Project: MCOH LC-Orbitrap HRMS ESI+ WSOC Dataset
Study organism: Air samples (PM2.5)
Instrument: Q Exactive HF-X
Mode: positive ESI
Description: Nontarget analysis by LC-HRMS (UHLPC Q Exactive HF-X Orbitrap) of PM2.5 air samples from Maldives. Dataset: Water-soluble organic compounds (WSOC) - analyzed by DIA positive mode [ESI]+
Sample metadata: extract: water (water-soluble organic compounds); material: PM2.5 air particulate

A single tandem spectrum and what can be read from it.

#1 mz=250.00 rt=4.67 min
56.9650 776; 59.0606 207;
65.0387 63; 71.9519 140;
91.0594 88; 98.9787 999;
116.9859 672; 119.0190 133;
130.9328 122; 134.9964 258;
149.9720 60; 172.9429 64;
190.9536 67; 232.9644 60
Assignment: Reads as inorganic or metal-containing ion. A better scan would help confirm this. Estimated probability 0.78.
